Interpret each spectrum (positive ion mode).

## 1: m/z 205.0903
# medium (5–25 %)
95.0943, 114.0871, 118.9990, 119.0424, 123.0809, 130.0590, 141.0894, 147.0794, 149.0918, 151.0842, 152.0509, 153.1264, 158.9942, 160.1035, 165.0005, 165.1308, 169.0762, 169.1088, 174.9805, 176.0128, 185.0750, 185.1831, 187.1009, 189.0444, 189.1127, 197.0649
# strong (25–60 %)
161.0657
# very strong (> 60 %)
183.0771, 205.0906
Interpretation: Losses from the precursor: C2H5NO2 to 130.0590. No confident formula. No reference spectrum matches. Eluted at 2.6 min.

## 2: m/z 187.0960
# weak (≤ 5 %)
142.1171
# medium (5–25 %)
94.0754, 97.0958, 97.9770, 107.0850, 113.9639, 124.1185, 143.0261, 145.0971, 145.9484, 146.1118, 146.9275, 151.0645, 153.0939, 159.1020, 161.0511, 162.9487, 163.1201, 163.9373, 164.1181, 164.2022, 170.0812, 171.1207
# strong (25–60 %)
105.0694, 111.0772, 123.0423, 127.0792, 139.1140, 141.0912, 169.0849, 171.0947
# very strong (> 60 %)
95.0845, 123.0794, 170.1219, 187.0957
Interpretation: Likely formula C9H14O4 ([M+H]+, ion C9H15O4+). Some main peaks are unassigned, so the spectrum may be mixed. Eluted at 2.6 min.

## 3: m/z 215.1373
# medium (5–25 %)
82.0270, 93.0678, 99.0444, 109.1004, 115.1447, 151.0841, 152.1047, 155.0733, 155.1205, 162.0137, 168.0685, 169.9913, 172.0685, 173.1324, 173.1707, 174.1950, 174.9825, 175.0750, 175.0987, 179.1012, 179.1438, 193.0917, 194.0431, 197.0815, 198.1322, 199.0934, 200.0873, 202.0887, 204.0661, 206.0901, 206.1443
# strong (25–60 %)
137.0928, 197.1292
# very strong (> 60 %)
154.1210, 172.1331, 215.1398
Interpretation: Ion formula probably C10H19N2O3+. Eluted at 2.6 min.

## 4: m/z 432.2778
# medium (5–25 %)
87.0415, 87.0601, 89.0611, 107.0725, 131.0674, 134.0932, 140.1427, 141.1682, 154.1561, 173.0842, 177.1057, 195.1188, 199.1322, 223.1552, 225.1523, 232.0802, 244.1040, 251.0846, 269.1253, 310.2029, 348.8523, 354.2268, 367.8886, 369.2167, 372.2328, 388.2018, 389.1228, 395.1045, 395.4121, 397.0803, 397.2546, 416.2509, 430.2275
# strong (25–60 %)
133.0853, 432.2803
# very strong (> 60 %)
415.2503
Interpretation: Ion formula probably C18H42NO10+. The call may need more than this one scan. Eluted at 2.7 min.
Possible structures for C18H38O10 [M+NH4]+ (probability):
- Nonaethylene glycol, OCCOCCOCCOCCOCCOCCOCCOCCOCCO, p=0.48
- something else, p=0.52
Peak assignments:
- 432.2803: C18H42NO10+ precursor
- 415.2503: C18H39O10+ (NH3 lost)
- 232.0802: C9H14NO6+
- 199.1322: C11H19O3+
- 133.0853: C6H13O3+

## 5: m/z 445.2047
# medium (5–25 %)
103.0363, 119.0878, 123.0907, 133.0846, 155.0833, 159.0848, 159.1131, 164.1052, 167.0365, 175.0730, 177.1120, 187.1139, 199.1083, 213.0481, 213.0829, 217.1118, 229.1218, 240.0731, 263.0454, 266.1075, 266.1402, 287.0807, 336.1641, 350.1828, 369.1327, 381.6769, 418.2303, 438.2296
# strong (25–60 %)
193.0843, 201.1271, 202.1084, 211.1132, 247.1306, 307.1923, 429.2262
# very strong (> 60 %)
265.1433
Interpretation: Ion formula probably C21H33O10+. A better scan would help confirm this. Some main peaks are unassigned, so the spectrum may be mixed. Eluted at 2.7 min.

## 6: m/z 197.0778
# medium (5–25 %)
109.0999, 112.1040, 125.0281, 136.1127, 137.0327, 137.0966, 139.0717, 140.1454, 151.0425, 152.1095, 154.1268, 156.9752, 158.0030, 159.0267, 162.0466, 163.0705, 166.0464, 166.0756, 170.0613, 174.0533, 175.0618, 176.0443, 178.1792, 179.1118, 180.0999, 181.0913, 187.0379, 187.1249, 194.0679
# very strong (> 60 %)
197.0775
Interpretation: Ion formula C8H14NaO4+; adduct and structure open. Another ion of the same compound would help confirm this. Some main peaks are unassigned, so the spectrum may be mixed. Eluted at 2.7 min.

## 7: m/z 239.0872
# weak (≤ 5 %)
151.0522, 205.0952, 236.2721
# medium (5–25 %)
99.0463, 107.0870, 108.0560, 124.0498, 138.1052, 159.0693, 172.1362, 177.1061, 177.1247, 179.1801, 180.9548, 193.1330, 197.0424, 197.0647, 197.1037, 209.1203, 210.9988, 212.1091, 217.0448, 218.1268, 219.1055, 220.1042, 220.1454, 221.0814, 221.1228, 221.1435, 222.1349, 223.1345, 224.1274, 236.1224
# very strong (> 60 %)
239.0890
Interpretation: Ion formula probably C10H16NaO5+. Another ion of the same compound would help confirm this. Eluted at 2.7 min.

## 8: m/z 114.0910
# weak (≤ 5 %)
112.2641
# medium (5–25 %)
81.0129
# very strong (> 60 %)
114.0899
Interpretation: Ion formula C6H12NO+; adduct and structure open. A better scan would help confirm this. Eluted at 2.7 min.

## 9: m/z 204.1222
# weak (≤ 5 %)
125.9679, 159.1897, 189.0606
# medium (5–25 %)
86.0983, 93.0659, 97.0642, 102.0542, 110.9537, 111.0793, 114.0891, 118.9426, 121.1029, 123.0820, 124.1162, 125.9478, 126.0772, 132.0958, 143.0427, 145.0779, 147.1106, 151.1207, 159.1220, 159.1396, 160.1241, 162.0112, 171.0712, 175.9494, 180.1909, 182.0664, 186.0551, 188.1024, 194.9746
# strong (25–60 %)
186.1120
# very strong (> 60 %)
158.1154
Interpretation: Ion formula C9H18NO4+; adduct and structure open. Eluted at 2.8 min.

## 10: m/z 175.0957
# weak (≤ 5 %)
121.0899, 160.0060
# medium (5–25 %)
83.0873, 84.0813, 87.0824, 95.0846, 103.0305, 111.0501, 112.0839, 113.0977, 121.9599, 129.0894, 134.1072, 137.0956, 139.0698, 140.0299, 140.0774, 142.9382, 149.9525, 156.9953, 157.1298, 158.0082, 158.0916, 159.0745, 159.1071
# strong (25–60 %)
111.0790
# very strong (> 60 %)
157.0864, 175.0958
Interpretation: Likely formula C8H14O4 ([M+H]+, ion C8H15O4+). Eluted at 2.8 min.
Peak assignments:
- 175.0958: C8H15O4+ precursor
- 157.0864: C8H13O3+ (H2O lost)
- 111.0790: C7H11O+ (CH2O2 + H2O lost)
- 95.0846: C7H11+ (CH4O4 lost)

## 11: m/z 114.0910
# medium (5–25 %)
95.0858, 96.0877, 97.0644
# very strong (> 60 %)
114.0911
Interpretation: Ion formula C6H12NO+; adduct and structure open. Eluted at 2.8 min.

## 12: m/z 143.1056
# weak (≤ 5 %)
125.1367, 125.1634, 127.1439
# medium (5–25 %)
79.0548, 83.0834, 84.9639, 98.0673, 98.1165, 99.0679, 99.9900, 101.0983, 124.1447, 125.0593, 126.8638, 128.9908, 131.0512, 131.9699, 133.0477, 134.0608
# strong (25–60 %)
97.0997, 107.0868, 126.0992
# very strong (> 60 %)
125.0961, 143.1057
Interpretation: Ion formula C8H15O2+; adduct and structure open. A better scan would help confirm this. Eluted at 2.9 min.

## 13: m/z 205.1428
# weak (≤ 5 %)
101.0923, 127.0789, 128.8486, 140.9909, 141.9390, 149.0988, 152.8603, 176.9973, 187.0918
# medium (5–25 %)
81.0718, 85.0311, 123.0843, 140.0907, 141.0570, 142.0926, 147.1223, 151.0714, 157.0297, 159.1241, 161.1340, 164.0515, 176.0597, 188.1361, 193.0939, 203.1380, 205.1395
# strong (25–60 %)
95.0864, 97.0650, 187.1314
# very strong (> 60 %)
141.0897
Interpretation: Likely formula C10H20O4 ([M+H]+, ion C10H21O4+). A better scan would help confirm this. Eluted at 2.9 min.
Peak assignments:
- 187.1314: C10H19O3+ (H2O lost)
- 141.0897: C8H13O2+ (C2H8O2 lost)
- 97.0650: C6H9O+ (C4H12O3 lost)
- 95.0864: C7H11+ (C3H10O4 lost)

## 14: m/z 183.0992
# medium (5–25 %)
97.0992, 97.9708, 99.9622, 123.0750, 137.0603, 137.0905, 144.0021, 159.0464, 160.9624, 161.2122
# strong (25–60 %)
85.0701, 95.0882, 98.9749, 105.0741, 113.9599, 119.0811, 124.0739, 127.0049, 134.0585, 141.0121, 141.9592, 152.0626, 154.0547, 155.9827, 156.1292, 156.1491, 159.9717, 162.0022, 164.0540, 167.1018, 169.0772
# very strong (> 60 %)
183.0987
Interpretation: Ion formula probably C8H16NaO3+. A better scan would help confirm this. Some main peaks are unassigned, so the spectrum may be mixed. Eluted at 2.9 min.

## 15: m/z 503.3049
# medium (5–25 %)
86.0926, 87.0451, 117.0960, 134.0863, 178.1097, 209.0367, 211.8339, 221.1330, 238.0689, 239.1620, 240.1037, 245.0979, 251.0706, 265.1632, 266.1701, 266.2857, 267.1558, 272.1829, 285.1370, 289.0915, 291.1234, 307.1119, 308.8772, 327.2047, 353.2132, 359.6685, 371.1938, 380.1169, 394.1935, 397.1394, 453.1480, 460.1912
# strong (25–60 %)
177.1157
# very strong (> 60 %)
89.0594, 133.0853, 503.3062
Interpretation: Likely undecaethylene glycol, OCCOCCOCCOCCOCCOCCOCCOCCOCCOCCOCCO (C22H46O12, [M+H]+). Eluted at 2.9 min.

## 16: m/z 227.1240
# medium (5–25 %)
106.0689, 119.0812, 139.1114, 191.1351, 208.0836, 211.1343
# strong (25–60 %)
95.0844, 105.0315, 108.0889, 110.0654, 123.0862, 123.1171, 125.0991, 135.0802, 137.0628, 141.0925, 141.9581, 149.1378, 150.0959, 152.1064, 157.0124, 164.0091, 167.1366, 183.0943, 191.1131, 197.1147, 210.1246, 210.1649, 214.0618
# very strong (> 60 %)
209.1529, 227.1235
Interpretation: Ion formula probably C10H20NaO4+. Another ion of the same compound would help confirm this. Some main peaks are unassigned, so the spectrum may be mixed. Eluted at 2.9 min.

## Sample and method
Species: Homo sapiens
Mass spectrometer: maXis
Study design: Forensic study of skin chemistry from swabs of volunteers' hands (fingers and palm) and of their personal objects such as phones, keys and wallets. Samples come from many healthy volunteers, analysed by LC-MS/MS.
Preparation in this study: Moist swabs (50% ethanol) extracted in ethanol-water 1:1; reverse phase C18 LC, positive electrospray on a maXis Impact HD QTOF; amitriptyline as internal standard.
This injection: extract: ethanol-water (1:1); method: C18 reverse phase, ESI positive, maXis Impact HD; clinical group: healthy; material: skin swab, palm
Study: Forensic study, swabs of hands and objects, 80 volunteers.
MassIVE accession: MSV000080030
